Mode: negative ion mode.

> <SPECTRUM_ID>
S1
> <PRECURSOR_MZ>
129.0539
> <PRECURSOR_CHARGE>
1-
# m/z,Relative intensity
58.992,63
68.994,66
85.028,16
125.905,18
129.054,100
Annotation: Best ion formula, uncertain: C6H9O3-. tR 2.1 min. CE 35.

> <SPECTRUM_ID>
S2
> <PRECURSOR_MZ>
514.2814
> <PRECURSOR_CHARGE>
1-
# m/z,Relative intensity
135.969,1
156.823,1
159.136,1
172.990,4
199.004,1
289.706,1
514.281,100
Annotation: Best ion formula, uncertain: C26H44NO7S-. A better scan would help confirm this. tR 2.3 min. CE 35.

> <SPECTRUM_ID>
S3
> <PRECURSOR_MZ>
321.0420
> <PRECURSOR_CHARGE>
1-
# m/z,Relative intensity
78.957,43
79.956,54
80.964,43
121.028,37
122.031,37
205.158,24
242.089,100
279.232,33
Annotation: Best ion formula, uncertain: C15H13O6S-. A better scan would help confirm this. Much of the strong signal is not assigned to this ion. tR 2.3 min. CE 35.

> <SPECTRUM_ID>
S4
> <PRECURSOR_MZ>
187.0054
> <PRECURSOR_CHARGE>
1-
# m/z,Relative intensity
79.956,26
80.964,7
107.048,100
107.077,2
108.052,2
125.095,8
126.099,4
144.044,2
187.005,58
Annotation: Best ion formula, uncertain: C7H7O4S-. This spectrum alone may not be enough to confirm it. Much of the strong signal is not assigned to this ion. tR 2.3 min. CE 35.

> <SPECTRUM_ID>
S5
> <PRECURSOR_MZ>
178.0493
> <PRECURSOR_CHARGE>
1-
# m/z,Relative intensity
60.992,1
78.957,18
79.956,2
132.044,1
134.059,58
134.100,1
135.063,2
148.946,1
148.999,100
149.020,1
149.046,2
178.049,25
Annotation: Best ion formula, uncertain: C9H8NO3-. This spectrum alone may not be enough to confirm it. Much of the strong signal is not assigned to this ion. tR 2.3 min. CE 35.

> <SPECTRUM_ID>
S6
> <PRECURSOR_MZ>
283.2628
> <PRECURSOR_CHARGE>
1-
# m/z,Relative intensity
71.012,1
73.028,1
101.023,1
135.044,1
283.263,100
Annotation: Best ion formula, uncertain: C18H35O2-. tR 2.4 min. CE 35.

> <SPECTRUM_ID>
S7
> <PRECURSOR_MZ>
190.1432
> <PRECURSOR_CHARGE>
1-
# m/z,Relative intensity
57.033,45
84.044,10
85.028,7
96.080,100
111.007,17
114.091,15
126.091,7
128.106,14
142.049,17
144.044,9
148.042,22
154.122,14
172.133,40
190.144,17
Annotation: Composition C9H20NO3-; not identified further. tR 2.4 min. CE 35.

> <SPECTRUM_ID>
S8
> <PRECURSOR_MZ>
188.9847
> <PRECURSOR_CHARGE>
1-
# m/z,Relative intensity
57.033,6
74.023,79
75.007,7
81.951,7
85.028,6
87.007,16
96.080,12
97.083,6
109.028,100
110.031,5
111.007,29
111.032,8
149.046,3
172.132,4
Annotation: Composition C6H5O5S-; not identified further. A better scan would help confirm this. Much of the strong signal is not assigned to this ion. tR 2.5 min. CE 35.

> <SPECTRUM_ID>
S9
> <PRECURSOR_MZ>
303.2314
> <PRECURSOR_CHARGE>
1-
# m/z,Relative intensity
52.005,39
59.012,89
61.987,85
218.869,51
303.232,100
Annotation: Best ion formula, uncertain: C20H31O2-. tR 2.6 min. CE 35.

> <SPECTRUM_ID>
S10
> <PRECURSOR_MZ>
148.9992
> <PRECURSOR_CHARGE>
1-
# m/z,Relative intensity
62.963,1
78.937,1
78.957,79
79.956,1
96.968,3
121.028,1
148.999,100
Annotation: Best ion formula, uncertain: C4H6O4P-. A better scan would help confirm this. tR 2.7 min. CE 40.

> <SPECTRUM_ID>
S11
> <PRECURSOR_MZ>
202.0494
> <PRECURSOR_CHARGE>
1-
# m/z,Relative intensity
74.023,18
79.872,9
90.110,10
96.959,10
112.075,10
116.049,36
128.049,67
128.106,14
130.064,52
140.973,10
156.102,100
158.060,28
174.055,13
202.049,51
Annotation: [M-H]- of C11H9NO3; best candidate, uncertain: Indole-3-pyrubate, O=C(O)C(=O)Cc1c[nH]c2ccccc12. tR 2.8 min. CE 35.

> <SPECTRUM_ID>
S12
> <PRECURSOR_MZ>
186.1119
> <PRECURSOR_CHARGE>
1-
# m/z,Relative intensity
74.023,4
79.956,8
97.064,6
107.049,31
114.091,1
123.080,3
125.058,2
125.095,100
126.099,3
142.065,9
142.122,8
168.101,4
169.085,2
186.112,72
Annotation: Likely formula C9H17NO3 ([M-H]-, ion C9H16NO3-). Much of the strong signal is not assigned to this ion. tR 2.8 min. CE 35.

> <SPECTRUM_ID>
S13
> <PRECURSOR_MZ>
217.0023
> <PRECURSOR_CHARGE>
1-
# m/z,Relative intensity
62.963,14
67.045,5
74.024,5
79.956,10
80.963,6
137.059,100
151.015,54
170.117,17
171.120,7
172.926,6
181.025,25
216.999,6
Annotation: Best ion formula, uncertain: C7H6ClN2O4-. A better scan would help confirm this. tR 3.0 min. CE 35.

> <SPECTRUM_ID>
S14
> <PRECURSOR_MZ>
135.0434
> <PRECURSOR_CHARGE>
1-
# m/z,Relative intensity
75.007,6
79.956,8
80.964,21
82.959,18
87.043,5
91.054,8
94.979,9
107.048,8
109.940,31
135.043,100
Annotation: Neutral losses: CO to 107.048, CO2 to 91.054. tR 3.0 min. CE 35.

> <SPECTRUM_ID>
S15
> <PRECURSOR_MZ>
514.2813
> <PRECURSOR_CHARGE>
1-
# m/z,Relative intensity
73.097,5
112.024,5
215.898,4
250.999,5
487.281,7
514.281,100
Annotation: Best ion formula, uncertain: C26H44NO7S-. tR 3.1 min. CE 35.

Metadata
Organism: Mus musculus
Instrument: Thermo Q Exactive Orbitrap
This injection: treatment: 13C-glucose infusion of dam for 3 hours; time: embryonic day 18; genotype: Akita diabetic dam; material: maternal serum; health: diabetic pregnancy (hyperglycemic)
Data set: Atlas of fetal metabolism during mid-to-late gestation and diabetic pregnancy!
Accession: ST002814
